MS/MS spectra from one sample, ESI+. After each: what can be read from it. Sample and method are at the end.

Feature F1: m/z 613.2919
s (>50%): m/z 244.131, 485.233 [C15H33N8O10+]
m (10-50%): m/z 114.059, 127.088 [C6H11N2O+], 155.082 [C7H11N2O2+], 171.075, 185.090, 187.071, 189.092 [C12H13O2+], 226.084, 226.122, 245.137, 253.128 [C6H17N6O5+], 301.157 [C17H21N2O3+], 311.146, 315.137, 352.167, 367.100, 370.167, 396.232, 468.234 [C17H34N5O10+], 483.187 [C19H27N6O9+], 486.251 [C23H32N7O5+], 499.088, 538.260, 542.266 [C25H34N8O6+•], 545.742, 613.292 [C25H41N8O10+ (precursor)]
-> Best ion formula, uncertain: C25H41N8O10+. This scan alone may not settle the call. Observed at 1.5 min.

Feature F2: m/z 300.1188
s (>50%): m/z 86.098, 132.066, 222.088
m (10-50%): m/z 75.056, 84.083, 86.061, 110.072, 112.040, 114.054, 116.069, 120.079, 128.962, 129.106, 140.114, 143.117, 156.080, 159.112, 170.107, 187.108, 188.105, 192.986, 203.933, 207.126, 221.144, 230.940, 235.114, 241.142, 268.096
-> Formula candidates: C12H18N3O6+ (53% of fragment height). Low-mass fragments fit 132.066 C5H10NO3+, 112.040 C5H6NO2+, 110.072 C5H8N3+, 86.098 C5H12N+, 86.061 C4H8NO+, 75.056 C2H7N2O+. Observed at 1.7 min.

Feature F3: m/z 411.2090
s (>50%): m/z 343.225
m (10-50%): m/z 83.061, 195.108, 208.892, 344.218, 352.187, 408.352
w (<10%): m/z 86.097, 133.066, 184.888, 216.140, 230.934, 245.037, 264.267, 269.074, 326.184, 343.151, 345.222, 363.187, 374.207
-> Low-mass fragments fit 86.097 C5H12N+, 83.061 C4H7N2+. Observed at 6.5 min.

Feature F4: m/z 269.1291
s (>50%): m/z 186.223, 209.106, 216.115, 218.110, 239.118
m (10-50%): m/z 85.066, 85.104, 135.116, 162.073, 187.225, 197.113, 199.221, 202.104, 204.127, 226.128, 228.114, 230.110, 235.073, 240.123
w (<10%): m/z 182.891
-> Best ion formula, uncertain: C16H17N2O2+. This scan alone may not settle the call. Much of the strong signal is not assigned to this ion. Observed at 6.8 min.

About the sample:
Source given for the study: multiple bacteria species
Acquired on: maXis
Material: bacterial culture
Extract: methanol
Time: 72 h anaerobic incubation
Medium: fecal culture medium with bile salts
Method: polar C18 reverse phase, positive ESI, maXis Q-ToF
Strain: Clostridium sp. HGF2
Title: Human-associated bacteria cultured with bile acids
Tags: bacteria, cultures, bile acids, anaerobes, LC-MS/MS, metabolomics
